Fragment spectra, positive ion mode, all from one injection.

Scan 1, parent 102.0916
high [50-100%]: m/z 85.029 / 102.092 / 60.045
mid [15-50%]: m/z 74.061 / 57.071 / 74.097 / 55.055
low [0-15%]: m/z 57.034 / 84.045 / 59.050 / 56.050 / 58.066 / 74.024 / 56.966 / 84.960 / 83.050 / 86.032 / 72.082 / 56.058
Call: Fragment formulas: 74.097 C4H12N+, 74.061 C3H8NO+, 60.045 C2H6NO+, 57.071 C4H9+. Ion formula probably C5H12NO+. It comes off at 200 s.

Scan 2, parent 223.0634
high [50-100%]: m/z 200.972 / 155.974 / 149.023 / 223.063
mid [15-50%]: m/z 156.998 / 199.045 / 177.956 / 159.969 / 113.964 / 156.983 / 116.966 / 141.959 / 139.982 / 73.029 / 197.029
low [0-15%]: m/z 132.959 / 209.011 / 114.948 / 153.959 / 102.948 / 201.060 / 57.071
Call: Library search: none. Formula: undetermined. Fragments with one fitting formula: 73.029 C3H5O2+. It comes off at 208 s.

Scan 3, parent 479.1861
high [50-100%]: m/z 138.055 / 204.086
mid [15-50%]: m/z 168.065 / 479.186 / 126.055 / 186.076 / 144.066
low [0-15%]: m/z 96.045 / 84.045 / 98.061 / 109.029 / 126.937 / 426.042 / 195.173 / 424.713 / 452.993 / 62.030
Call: Likely (NAG)(NAM)-None, CC(=O)NC1C(OC2C(CO)OC(O)C(NC(C)=O)C2OC(C)C(=O)O)OC(CO)C(O)C1O or a close isomer (C19H32N2O13, [M+H-H2O]+). It comes off at 212 s.
Chance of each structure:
  (NAG)(NAM)-None, CC(=O)NC1C(OC2C(CO)OC(O)C(NC(C)=O)C2OC(C)C(=O)O)OC(CO)C(O)C1O as [M+H-H2O]+: 0.48
  (NAG)(anNAM)-None, CC(=O)NC1C(OC2C3COC(O3)C(NC(C)=O)C2OC(C)C(=O)O)OC(CO)C(O)C1O as [M+H]+: 0.07
  beta-MurNAc-(1->4)-GlcpNAc, CC(=O)NC1C(O)OC(CO)C(OC2OC(CO)C(O)C(OC(C)C(=O)O)C2NC(C)=O)C1O as [M+H-H2O]+: 0.07
  CC(=O)NC1C(OC(=O)C(C)OC2C(O)C(CO)OC(O)C2NC(C)=O)OC(CO)C(O)C1O as [M+H-H2O]+: 0.03
  something else: 0.35

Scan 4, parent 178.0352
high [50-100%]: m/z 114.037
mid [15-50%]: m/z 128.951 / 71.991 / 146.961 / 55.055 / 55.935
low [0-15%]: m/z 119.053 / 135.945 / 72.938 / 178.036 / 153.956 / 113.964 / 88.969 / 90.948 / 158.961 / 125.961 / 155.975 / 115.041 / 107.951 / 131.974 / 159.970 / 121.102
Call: Likely sulforaphane, C[S+]([O-])CCCCN=C=S (C6H11NOS2, [M+H]+). It comes off at 223 s.
Chance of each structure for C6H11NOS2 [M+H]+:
  sulforaphane, C[S+]([O-])CCCCN=C=S: 0.75
  something else: 0.25

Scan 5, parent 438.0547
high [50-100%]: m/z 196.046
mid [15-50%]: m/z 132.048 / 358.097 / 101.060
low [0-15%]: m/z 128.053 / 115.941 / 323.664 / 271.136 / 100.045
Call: Peaks explained: 132.048 C5H10NOS+, 128.053 C6H10NS+, 101.060 C5H9O2+. Likely Glucoraphanin, C[S+]([O-])CCCCC(=NOS(=O)(=O)O)SC1OC(CO)C(O)C(O)C1O (C12H23NO10S3, [M+H]+). It comes off at 223 s.
Chance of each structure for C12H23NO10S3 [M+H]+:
  Glucoraphanin, C[S+]([O-])CCCCC(=NOS(=O)(=O)O)SC1OC(CO)C(O)C(O)C1O: 0.72
  CC(CCC(=NOS(=O)(=O)O)SC1OC(CO)C(O)C(O)C1O)S(C)=O: 0.05
  something else: 0.23

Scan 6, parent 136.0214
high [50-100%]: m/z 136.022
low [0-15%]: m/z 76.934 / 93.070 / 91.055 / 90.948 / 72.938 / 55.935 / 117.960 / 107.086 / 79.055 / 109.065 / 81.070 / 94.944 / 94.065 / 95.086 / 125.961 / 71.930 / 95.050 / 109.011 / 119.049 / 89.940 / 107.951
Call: Likely inorganic or metal-containing ion. This scan alone may not settle the call. It comes off at 228 s.

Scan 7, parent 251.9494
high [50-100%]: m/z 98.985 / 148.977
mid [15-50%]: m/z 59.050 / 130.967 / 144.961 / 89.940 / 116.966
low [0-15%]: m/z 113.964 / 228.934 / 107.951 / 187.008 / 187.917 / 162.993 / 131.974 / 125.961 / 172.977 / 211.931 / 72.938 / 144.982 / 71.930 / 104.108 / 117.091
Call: Likely inorganic or metal-containing ion. It comes off at 237 s.

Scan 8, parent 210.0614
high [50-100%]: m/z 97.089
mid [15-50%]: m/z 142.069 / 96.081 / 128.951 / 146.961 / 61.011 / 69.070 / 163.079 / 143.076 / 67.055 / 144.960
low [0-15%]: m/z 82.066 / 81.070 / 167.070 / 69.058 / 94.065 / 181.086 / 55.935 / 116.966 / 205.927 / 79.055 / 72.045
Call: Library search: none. Ranked ion formulas (unconfirmed): C7H16NO2S2+ 0.33. Fragments with one fitting formula: 72.045 C3H6NO+. It comes off at 254 s.

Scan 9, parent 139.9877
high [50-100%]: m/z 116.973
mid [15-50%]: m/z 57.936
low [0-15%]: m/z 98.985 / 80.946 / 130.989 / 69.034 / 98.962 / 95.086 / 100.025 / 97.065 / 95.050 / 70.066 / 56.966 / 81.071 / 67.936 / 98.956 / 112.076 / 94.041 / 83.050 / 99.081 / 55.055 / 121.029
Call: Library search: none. Formula: undetermined. It comes off at 254 s.

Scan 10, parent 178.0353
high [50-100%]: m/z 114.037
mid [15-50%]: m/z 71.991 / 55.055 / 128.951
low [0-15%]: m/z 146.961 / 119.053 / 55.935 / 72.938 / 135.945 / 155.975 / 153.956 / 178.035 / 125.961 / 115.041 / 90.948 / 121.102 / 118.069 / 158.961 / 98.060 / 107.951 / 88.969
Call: Likely sulforaphane, C[S+]([O-])CCCCN=C=S (C6H11NOS2, [M+H]+). It comes off at 262 s.
Chance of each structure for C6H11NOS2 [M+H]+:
  sulforaphane, C[S+]([O-])CCCCN=C=S: 0.75
  something else: 0.25

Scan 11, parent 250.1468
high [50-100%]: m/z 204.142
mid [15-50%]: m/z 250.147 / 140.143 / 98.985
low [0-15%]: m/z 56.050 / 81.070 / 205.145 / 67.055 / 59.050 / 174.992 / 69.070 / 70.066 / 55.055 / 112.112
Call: Assigned ions: 204.142 C10H22NOS+, 140.143 C9H18N+, 56.050 C3H6N+. Tentatively (9-amino-9-carboxynonyl)-methyl-oxidosulfanium, C[S+]([O-])CCCCCCCCC(N)C(=O)O (C11H23NO3S, [M+H]+). It comes off at 265 s.
Chance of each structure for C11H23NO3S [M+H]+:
  (9-amino-9-carboxynonyl)-methyl-oxidosulfanium, C[S+]([O-])CCCCCCCCC(N)C(=O)O: 0.64
  something else: 0.36

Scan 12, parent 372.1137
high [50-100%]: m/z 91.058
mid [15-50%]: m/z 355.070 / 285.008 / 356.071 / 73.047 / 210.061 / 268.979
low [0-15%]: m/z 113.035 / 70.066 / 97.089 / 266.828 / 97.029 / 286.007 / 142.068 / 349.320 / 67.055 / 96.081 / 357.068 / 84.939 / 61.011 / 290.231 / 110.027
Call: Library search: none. Formula: undetermined. Precursor loses C6H10O5 to 210.061. Fragments with one fitting formula: 113.035 C4H5N2O2+, 97.029 C5H5O2+, 70.066 C4H8N+. It comes off at 269 s.

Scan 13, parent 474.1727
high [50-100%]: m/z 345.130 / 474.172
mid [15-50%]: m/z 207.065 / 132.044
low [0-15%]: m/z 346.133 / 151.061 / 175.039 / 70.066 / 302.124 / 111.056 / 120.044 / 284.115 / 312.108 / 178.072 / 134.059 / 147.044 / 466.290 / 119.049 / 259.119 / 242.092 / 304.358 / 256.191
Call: Fragments: 345.130 C15H17N6O4+, 207.065 C11H11O4+. Tentatively Folinic acid, Nc1nc(=O)c2c([nH]1)NCC(CNc1ccc(C(=O)NC(CCC(=O)O)C(=O)O)cc1)N2C=O (C20H23N7O7, [M+H]+). It comes off at 271 s.
Chance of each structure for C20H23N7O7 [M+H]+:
  Folinic acid, Nc1nc(=O)c2c([nH]1)NCC(CNc1ccc(C(=O)NC(CCC(=O)O)C(=O)O)cc1)N2C=O: 0.68
  something else: 0.32

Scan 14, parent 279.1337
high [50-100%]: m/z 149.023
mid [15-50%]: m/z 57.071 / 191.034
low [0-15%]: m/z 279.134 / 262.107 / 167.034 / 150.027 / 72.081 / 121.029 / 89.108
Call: Ion formula probably C14H19N2O4+. The call may need more than this one scan. It comes off at 281 s.
Chance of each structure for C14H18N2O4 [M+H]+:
  prolyltyrosine, O=C(O)C(Cc1ccc(O)cc1)NC(=O)C1CCCN1: 0.33
  something else: 0.67

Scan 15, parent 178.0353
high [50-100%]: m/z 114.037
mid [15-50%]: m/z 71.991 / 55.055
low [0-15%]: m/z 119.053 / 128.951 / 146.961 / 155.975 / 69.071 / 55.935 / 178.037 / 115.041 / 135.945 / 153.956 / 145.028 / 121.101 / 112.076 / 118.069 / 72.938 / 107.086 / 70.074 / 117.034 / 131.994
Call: Main product ions: 114.037 C5H8NS+, 71.991 C2H2NS+, 55.055 C4H7+. Likely sulforaphane, C[S+]([O-])CCCCN=C=S (C6H11NOS2, [M+H]+). It comes off at 285 s.
Chance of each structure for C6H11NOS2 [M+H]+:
  sulforaphane, C[S+]([O-])CCCCN=C=S: 0.74
  something else: 0.26

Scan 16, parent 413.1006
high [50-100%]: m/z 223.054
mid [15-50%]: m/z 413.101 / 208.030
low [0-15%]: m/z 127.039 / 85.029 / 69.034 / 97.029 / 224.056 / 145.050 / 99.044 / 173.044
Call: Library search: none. Ranked ion formulas (unconfirmed): C17H21N2O8S+ 0.88. The first would be C17H20N2O8S as [M+H]+. Assuming C17H21N2O8S+: peaks explained: 223.054 C10H11N2O2S+, 127.039 C6H7O3+, 97.029 C5H5O2+, 85.029 C4H5O2+, 69.034 C4H5O+. It comes off at 286 s.

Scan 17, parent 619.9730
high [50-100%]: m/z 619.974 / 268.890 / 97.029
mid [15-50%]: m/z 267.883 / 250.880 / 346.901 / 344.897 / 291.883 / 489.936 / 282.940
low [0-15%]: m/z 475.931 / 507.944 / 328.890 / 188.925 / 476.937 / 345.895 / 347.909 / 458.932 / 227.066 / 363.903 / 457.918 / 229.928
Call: Likely inorganic or metal-containing ion. It comes off at 290 s.

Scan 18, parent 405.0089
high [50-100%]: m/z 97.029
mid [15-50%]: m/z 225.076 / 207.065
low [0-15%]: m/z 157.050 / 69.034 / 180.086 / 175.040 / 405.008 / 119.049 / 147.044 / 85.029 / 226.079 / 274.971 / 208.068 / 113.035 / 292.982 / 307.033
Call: Tentatively Uridine 5'-diphosphate, O=c1ccn(C2OC(COP(=O)(O)OP(=O)(O)O)C(O)C2O)c(=O)[nH]1 (C9H14N2O12P2, [M+H]+). It comes off at 292 s.
Chance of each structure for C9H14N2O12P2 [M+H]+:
  Uridine 5'-diphosphate, O=c1ccn(C2OC(COP(=O)(O)OP(=O)(O)O)C(O)C2O)c(=O)[nH]1: 0.59
  O=c1cc(P(=O)(O)O)n(C2OC(COP(=O)(O)O)C(O)C2O)c(=O)[nH]1: 0.05
  something else: 0.36

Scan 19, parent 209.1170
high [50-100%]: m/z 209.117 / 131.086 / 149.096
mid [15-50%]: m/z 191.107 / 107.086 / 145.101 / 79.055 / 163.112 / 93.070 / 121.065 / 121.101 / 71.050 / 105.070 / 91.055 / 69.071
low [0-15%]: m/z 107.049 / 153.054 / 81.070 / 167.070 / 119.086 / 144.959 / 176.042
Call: Assigned ions: 191.107 C12H15O2+, 149.096 C10H13O+, 145.101 C11H13+, 131.086 C10H11+, 107.086 C8H11+, 79.055 C6H7+. Tentatively 12-hydroxyjasmonic acid, O=C(O)CC1CCC(=O)C1CC=CCCO or a related isomer (C12H18O4, [M+H-H2O]+). It comes off at 294 s.
Chance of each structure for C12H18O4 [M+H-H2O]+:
  12-hydroxyjasmonic acid, O=C(O)CC1CCC(=O)C1CC=CCCO: 0.23
  4'-hydroxyjasmonic acid, CC(O)C=CCC1C(=O)CCC1CC(=O)O: 0.06
  something else: 0.71

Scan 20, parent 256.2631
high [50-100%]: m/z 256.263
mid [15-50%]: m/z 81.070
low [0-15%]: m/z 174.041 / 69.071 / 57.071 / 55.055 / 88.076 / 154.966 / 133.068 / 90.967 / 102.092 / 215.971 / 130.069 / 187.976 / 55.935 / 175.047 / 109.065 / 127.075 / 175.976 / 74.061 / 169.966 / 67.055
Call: Ion C16H34NO+, likely [M+H]+ of C16H33NO; structure open. It comes off at 294 s.

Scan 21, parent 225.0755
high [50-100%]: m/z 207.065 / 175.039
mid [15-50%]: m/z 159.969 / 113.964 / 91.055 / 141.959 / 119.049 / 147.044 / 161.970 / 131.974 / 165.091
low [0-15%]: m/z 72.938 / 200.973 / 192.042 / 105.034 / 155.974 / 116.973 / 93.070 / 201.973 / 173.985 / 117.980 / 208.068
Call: Tentatively Sinapic acid, COc1cc(C=CC(=O)O)cc(OC)c1O (C11H12O5, [M+H]+). It comes off at 296 s.
Chance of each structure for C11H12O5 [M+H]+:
  Sinapic acid, COc1cc(C=CC(=O)O)cc(OC)c1O: 0.56
  Garjasmin, COC(=O)C1=COC2OCC3(O)C=CC1C23: 0.06
  something else: 0.38

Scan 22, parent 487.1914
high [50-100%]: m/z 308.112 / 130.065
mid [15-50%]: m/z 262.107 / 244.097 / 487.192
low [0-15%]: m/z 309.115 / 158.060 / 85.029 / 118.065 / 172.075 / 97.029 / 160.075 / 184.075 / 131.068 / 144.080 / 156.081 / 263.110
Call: Peaks explained: 244.097 C14H14NO3+, 130.065 C9H8N+. Ion C21H31N2O11+, likely [M+NH4]+ of C21H27NO11; structure open. It comes off at 296 s.

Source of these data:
Sample: run type: pooled QC
Study: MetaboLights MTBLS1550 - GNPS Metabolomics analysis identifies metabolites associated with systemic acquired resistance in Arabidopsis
Keywords: GNPS Metabolomics MetaboLights
